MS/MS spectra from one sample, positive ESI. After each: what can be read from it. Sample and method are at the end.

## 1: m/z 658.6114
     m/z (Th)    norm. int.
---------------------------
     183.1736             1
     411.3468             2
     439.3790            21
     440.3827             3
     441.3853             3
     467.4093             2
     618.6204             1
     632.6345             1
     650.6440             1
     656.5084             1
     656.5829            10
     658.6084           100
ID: The ion is C41H81NNaO3+. This ion alone may not settle the call. Retention time: 516 s.

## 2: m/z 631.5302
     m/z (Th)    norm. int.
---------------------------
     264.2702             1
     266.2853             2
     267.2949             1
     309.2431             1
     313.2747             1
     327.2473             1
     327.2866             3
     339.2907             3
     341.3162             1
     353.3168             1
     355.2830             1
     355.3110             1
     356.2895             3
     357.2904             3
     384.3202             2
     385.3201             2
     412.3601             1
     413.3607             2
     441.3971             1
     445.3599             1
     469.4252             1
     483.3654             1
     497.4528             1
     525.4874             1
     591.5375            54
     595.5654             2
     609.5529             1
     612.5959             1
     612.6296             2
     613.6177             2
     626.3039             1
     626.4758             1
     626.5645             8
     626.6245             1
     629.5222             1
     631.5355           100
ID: Tentative formulas, best first: C40H71O5+, score 0.35. Retention time: 495 s.

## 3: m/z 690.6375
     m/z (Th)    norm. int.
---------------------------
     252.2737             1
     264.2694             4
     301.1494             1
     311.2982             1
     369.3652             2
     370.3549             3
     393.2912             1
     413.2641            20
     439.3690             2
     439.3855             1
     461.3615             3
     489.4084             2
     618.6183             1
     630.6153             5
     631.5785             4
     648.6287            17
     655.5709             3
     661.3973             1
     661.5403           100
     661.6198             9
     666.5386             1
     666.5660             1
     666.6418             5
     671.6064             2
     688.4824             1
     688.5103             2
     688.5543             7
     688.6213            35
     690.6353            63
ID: The ion is C42H85NNaO4+. This ion alone may not settle the call. Much of the strong signal is not assigned to this ion. Retention time: 519 s.

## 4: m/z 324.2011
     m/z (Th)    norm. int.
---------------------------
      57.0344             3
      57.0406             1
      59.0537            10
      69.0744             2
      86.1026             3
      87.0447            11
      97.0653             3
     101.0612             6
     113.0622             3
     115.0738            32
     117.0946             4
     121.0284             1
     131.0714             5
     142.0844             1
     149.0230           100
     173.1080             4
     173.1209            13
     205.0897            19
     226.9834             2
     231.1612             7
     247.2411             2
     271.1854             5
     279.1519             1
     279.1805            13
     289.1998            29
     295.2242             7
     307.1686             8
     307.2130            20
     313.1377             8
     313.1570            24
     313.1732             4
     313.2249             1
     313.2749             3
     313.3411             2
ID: Tentative composition C14H30NO7+. The call may need more than this one scan. Estimated probability 0.58. Retention time: 520 s.
Assigned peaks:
- 279.1805: C13H27O6+
- 173.1209: C12H15N+•
- 149.0230: C8H5O3+
- 87.0447: C4H7O2+

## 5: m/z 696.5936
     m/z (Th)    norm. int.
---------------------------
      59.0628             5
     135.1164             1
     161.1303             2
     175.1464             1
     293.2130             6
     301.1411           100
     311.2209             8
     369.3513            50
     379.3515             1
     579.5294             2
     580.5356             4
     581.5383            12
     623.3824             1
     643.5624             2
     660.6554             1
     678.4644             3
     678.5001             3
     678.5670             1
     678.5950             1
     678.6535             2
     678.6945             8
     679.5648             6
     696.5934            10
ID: Tentative composition C45H78NO4+. Estimated probability 0.74. Retention time: 526 s.
Assigned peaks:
- 696.5934: C45H78NO4+ precursor
- 679.5648: C45H75O4+
- 369.3513: C27H45+
- 311.2209: C18H31O4+
- 301.1411: C18H21O4+

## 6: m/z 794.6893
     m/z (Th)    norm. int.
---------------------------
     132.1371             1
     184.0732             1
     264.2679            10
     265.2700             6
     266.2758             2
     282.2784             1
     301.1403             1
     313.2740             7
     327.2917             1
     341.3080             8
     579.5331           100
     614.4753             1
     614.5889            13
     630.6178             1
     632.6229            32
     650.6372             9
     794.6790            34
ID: Likely the lipid HexCer 42:1;O2 (C48H93NO8, [M+H-H2O]+). Estimated probability 0.74. Retention time: 502 s.
Assigned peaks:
- 794.6790: C48H92NO7+ precursor
- 632.6229: C46H80+•
- 614.5889: C41H76NO2+
- 579.5331: C37H71O4+
- 313.2740: C19H37O3+
- 264.2679: C18H34N+

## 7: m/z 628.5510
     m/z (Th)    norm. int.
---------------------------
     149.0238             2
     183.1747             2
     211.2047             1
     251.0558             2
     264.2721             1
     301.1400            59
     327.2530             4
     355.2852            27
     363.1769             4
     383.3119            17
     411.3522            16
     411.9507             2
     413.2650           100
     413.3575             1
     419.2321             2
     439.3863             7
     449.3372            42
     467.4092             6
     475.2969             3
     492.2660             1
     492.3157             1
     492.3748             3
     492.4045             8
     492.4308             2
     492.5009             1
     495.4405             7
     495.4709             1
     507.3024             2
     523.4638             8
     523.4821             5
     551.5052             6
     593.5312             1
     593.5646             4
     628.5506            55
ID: Tentative composition C37H74NO6+. Much of the strong signal is not assigned to this ion. Retention time: 498 s.

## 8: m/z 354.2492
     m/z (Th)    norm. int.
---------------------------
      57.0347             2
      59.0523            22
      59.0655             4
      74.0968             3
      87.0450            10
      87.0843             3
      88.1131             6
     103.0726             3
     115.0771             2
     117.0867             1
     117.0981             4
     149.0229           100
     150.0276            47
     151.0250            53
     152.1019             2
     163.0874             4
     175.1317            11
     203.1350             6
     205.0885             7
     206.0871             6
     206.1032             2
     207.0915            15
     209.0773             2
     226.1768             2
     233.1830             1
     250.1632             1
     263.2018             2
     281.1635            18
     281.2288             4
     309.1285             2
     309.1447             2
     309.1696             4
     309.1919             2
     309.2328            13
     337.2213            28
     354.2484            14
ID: Tentative composition C16H36NO7+. The call may need more than this one scan. Retention time: 501 s.

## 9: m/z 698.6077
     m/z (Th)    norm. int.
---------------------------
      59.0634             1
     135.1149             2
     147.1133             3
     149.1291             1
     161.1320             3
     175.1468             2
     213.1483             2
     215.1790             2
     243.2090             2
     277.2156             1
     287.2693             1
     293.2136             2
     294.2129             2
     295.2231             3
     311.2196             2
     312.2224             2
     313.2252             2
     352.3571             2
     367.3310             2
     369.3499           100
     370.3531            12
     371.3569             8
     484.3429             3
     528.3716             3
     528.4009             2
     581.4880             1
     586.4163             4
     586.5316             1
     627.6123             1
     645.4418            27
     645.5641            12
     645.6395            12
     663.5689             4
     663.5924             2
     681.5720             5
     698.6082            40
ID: C45H80NO4+; most likely C45H76O4 as [M+NH4]+. No structure assigned. Likely class: Steroids and steroid derivatives. This scan alone may not settle the call. Estimated probability 0.84. Retention time: 524 s.
Assigned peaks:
- 698.6082: C45H80NO4+ precursor
- 663.5689: C45H75O3+
- 645.5641: C45H73O2+
- 369.3499: C27H45+

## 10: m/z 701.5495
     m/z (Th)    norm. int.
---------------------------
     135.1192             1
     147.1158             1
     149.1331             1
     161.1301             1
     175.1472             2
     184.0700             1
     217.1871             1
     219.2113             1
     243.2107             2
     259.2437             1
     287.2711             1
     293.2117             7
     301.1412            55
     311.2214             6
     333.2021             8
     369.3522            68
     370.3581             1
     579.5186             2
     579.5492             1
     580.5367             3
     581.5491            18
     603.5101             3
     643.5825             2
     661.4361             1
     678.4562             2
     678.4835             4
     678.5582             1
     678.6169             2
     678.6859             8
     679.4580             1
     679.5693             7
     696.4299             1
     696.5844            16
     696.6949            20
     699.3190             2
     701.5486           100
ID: Tentative composition C45H74NaO4+. This ion alone may not settle the call. Estimated probability 0.73. Retention time: 526 s.
Assigned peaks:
- 701.5486: C45H74NaO4+ precursor
- 369.3522: C27H45+
- 333.2021: C18H30NaO4+
- 311.2214: C18H31O4+
- 293.2117: C18H29O3+

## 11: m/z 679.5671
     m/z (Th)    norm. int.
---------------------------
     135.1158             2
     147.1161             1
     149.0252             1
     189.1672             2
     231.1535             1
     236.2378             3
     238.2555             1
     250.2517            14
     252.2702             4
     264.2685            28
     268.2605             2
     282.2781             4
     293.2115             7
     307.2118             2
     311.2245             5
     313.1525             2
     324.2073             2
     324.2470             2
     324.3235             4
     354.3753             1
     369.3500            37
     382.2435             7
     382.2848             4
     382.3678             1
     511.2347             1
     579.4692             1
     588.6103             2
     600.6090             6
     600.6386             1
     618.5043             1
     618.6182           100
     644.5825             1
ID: Tentative composition C45H75O4+. This ion alone may not settle the call. Much of the strong signal is not assigned to this ion. Retention time: 521 s.

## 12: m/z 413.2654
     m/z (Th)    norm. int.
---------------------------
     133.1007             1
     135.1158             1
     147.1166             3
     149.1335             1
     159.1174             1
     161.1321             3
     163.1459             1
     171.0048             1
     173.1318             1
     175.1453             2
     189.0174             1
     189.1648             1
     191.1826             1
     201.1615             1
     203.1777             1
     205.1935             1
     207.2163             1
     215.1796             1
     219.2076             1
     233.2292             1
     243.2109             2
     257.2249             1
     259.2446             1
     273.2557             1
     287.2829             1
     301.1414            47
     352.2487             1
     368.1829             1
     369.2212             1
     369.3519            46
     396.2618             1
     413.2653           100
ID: [M+Na]+ of C24H38O4; a weak lead is Diisooctyl phthalate, CC(C)CCCCCOC(=O)c1ccccc1C(=O)OCCCCCC(C)C or something close to it. Estimated probability 0.56. Retention time: 508 s.
Possible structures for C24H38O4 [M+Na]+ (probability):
- Dioctyl Phthalate, CCCCCCCCOC(=O)c1ccccc1C(=O)OCCCCCCCC (0.18)
- Diisooctyl phthalate, CC(C)CCCCCOC(=O)c1ccccc1C(=O)OCCCCCC(C)C (0.08)
- CCCCCCC(C)OC(=O)c1ccccc1C(=O)OC(C)CCCCCC (0.04)
- CCCCCCCCOC(=O)c1ccccc1C(=O)OCC(C)CC(C)(C)C (0.04)
- other (0.66)
Assigned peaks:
- 413.2653: C24H38NaO4+ precursor
- 301.1414: C16H22NaO4+
- 243.2109: C18H27+
- 161.1321: C12H17+
- 147.1166: C11H15+

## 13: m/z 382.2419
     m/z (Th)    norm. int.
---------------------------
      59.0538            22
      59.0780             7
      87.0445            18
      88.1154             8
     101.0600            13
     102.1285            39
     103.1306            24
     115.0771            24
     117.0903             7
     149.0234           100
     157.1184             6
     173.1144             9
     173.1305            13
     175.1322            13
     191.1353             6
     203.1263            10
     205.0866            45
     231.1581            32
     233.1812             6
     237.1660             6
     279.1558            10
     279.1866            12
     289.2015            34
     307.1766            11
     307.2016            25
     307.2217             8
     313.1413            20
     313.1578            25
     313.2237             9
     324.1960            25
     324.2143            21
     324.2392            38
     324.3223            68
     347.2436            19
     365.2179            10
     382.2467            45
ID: By mass alone: 102.1285 C6H16N+, 101.0600 C5H9O2+, 87.0445 C4H7O2+. Retention time: 521 s.

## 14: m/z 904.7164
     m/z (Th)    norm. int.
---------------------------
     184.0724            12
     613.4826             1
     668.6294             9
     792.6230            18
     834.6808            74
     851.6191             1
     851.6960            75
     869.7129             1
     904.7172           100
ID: Tentative composition C54H99NO7P+. Estimated probability 0.64. Retention time: 499 s.
Assigned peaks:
- 904.7172: C54H99NO7P+ precursor
- 834.6808: C51H95O6P+•
- 792.6230: C47H87NO6P+
- 184.0724: C5H15NO4P+

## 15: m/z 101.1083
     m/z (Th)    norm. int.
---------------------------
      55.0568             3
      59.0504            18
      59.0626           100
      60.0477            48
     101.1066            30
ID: The ion is C5H13N2+. This scan alone may not settle the call. Much of the strong signal is not assigned to this ion. Retention time: 505 s.

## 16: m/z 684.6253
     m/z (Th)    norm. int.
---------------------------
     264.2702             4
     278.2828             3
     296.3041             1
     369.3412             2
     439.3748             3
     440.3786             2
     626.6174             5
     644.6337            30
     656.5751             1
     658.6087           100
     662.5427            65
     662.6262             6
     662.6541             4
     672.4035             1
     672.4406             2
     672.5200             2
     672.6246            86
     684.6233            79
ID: Reads as inorganic or metal-containing ion. Estimated probability 0.80. Retention time: 516 s.

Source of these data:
Method: QTOF positive mode
Run type: pooled QC
Dataset: Metabolomics Workbench ST000681 - GNPS - Retinal tissue knockout to study efflux of cholesterol (AGCA1/G1 double KO - TY and LysM cre)
Keywords: Metabolomics Workbench, ST000681, MS analysis
